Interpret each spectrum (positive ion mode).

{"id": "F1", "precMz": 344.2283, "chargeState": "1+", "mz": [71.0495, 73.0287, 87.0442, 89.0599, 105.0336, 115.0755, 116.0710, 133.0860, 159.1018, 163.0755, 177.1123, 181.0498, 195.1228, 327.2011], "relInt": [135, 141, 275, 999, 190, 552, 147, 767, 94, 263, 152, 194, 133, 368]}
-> Tentatively heptaethylene glycol, OCCOCCOCCOCCOCCOCCOCCO (C14H30O8, [M+NH4]+). Likely class: Organooxygen compounds. It comes off at 1.6 min.
Ranked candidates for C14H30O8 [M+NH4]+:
heptaethylene glycol, OCCOCCOCCOCCOCCOCCOCCO, p=0.56
none of these, p=0.44
Peak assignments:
71.0495 C4H7O+
73.0287 C3H5O2+
87.0442 C4H7O2+
89.0599 C4H9O2+
105.0336 C7H5O+
115.0755 C6H11O2+
159.1018 C8H15O3+ (loss of C6H19NO5)
163.0755 C10H11O2+ (loss of C4H23NO6)
177.1123 C8H17O4+ (loss of C6H17NO4)
195.1228 C8H19O5+ (loss of C6H15NO3)
327.2011 C14H31O8+ (loss of NH3)

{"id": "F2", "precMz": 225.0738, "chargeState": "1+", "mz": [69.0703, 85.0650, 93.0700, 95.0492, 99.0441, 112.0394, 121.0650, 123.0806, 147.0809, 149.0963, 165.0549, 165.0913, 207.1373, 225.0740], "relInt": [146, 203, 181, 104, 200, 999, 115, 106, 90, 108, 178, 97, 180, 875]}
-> C9H14NaO5+; most likely C9H14O5 as [M+Na]+. No structure assigned. It comes off at 1.6 min.

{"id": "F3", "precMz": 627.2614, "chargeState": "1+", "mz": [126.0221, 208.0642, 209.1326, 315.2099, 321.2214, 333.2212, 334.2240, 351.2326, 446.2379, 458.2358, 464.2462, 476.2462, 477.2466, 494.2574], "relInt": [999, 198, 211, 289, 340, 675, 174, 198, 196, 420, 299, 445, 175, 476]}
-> C26H47N2O11S2+; most likely C26H43NO11S2 as [M+NH4]+. No structure assigned. It comes off at 1.7 min.
Peak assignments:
126.0221 C2H8NO3S+
208.0642 C7H14NO4S+
464.2462 C25H38NO5S+ (loss of CH9NO6S)
476.2462 C23H40O8S+•
494.2574 C22H40NO11+ (loss of C4H7NS2)

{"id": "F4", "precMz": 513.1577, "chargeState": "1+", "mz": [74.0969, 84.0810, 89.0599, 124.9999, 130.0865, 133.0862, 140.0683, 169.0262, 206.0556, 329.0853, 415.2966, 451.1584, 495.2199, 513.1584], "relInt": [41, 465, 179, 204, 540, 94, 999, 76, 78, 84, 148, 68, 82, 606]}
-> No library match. No confident formula. By mass alone: 89.0599 C4H9O2+, 84.0810 C5H10N+. It comes off at 1.7 min.

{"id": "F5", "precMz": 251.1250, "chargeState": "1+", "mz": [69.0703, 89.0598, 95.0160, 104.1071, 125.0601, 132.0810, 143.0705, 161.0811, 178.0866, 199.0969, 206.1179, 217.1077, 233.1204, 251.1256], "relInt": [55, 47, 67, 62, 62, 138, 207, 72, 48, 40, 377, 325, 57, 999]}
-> Ion formula probably C12H20NaO4+. It comes off at 1.7 min.

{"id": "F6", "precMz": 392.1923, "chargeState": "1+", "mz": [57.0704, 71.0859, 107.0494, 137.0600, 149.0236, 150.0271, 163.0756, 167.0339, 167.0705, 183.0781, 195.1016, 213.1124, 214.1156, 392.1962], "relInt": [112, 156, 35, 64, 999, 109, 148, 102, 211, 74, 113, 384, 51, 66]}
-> Tentatively Dihydrosyringin, COc1cc(CCCO)cc(OC)c1OC1OC(CO)C(O)C(O)C1O or a related isomer (C17H26O9, [M+NH4]+). It comes off at 1.7 min.
Ranked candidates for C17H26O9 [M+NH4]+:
Dihydrosyringin, COc1cc(CCCO)cc(OC)c1OC1OC(CO)C(O)C(O)C1O, p=0.34
none of these, p=0.66
Peak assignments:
57.0704 C4H9+
71.0859 C5H11+
137.0600 C8H9O2+
149.0236 C8H5O3+
163.0756 C10H11O2+
167.0339 C8H7O4+
167.0705 C9H11O3+
195.1016 C11H15O3+ (loss of C6H15NO6)
213.1124 C11H17O4+ (loss of C6H13NO5)
392.1962 C17H30NO9+ precursor

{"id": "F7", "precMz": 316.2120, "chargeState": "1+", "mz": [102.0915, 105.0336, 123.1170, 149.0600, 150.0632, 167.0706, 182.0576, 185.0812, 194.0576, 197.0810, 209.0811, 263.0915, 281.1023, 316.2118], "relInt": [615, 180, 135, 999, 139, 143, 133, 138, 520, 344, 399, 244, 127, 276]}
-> C16H30NO5+; most likely C16H29NO5 as [M+H]+. No structure assigned. This scan alone may not settle the call. It comes off at 1.7 min.
Ranked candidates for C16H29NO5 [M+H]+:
COC(=O)CCC(=O)OCCN1C(C)(C)CC(O)CC1(C)C, p=0.40
C=C(CC(=O)OC)OOCCN1C(C)(C)CC(O)CC1(C)C, p=0.04
none of these, p=0.56
Peak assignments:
102.0915 C5H12NO+
105.0336 C7H5O+
123.1170 C9H15+ (loss of C7H15NO5)
149.0600 C9H9O2+ (loss of C7H21NO3)
167.0706 C9H11O3+ (loss of C7H19NO2)
185.0812 C9H13O4+ (loss of C7H17NO)
316.2118 C16H30NO5+ precursor

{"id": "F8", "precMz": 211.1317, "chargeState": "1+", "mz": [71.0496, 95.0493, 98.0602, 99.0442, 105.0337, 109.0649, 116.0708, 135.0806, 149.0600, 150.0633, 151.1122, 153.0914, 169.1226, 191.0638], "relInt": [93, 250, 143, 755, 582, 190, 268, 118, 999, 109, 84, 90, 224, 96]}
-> C12H19O3+; most likely C12H18O3 as [M+H]+. No structure assigned. It comes off at 1.7 min.
Ranked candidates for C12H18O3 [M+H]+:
CC(=O)C=CC1C2(C)CC(O)CC1(C)O2, p=0.10
none of these, p=0.90
Peak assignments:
71.0496 C4H7O+ (loss of C8H12O2)
95.0493 C6H7O+ (loss of C6H12O2)
99.0442 C5H7O2+ (loss of C7H12O)
105.0337 C7H5O+ (loss of C5H14O2)
109.0649 C7H9O+ (loss of C5H10O2)
135.0806 C9H11O+ (loss of C3H8O2)
149.0600 C9H9O2+ (loss of C3H10O)
151.1122 C10H15O+ (loss of C2H4O2)
153.0914 C9H13O2+ (loss of C3H6O)
169.1226 C10H17O2+ (loss of C2H2O)

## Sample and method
Source: Homo sapiens
Acquired on: Q Exactive
Study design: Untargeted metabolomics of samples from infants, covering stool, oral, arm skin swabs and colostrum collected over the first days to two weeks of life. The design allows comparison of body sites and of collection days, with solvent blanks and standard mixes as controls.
Time: day 6
Material: feces
Method: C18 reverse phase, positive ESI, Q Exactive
Extract: ethanol-water (9:1)
Accession: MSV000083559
